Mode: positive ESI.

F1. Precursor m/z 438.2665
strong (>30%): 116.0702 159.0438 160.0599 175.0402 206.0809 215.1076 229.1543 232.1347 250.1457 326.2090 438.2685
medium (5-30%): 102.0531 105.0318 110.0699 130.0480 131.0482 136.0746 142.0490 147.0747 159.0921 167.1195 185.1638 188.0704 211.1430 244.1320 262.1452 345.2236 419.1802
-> Small ions: 116.0702 C5H10NO2+, 102.0531 C4H8NO2+. Formula: undetermined. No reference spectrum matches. Observed at 380 s.

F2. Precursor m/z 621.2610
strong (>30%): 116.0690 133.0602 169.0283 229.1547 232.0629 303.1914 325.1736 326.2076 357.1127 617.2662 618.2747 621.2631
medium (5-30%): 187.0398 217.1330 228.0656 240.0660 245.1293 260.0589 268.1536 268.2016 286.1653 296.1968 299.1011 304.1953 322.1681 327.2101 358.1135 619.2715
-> Small ions: 116.0690 C5H10NO2+. Formula: undetermined. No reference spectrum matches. Observed at 389 s.

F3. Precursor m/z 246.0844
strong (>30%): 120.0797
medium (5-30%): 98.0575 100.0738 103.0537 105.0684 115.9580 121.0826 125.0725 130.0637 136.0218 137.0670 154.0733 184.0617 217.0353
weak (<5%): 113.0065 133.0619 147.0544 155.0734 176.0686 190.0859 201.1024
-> Candidate ion formulas, none certain: C12H12N3O3+, score 0.18. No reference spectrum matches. Observed at 401 s.

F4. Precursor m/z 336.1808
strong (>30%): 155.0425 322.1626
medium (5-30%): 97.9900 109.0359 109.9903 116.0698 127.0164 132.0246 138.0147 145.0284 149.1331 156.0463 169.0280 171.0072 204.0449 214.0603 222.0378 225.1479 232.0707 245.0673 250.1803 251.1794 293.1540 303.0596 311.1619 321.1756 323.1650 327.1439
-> Small ions: 149.1331 C11H17+, 116.0698 C5H10NO2+. Formula: undetermined. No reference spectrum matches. Observed at 426 s.

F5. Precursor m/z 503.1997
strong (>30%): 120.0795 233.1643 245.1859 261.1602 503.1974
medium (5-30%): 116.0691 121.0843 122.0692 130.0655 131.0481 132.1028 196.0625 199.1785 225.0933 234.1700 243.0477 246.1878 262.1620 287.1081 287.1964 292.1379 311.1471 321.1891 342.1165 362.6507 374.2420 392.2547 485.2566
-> Small ions: 132.1028 C6H14NO2+, 116.0691 C5H10NO2+. Candidate ion formulas, none certain: C25H31N2O9+, score 0.12. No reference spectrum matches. Observed at 429 s.

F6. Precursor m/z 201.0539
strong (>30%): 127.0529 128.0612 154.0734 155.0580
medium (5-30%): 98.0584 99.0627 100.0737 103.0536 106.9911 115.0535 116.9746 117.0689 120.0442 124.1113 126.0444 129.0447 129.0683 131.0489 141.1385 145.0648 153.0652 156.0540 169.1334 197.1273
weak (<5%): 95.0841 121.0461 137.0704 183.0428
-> Neutral losses: C2H2O3 to 127.0529, C3H2O3 to 115.0535. Formula: undetermined. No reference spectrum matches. Observed at 462 s.

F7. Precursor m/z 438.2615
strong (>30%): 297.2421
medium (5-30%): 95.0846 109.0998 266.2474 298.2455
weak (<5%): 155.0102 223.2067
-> Neutral losses: C2H8NO4P to 297.2421. Fragment formulas: 297.2421 C18H33O3+, 266.2474 C17H32NO+, 109.0998 C8H13+, 95.0846 C7H11+. Ion C20H41NO7P+, likely [M+H]+ of C20H40NO7P; structure open. Observed at 558 s.

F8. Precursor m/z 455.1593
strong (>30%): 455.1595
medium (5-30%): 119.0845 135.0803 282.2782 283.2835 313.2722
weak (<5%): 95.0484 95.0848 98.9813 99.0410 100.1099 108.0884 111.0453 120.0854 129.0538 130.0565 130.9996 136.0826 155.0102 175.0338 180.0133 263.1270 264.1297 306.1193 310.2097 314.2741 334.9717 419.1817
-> Neutral losses: HCl to 419.1817. Small ions: 100.1099 C6H14N+. Formula: undetermined. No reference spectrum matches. Observed at 636 s.

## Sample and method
Sample origin: Photorhabdus or Xenorhabdus
MS platform: impact
Preparation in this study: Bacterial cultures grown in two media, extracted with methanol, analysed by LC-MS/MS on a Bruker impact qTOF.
Method: Bruker impact qTOF LC-MS/MS
Extract: methanol
Material: bacterial culture extract
Dataset: PhotoXeno Thai screen
Keywords: Thailand, Bacteria, Xenorhabdus, Photorhabdus
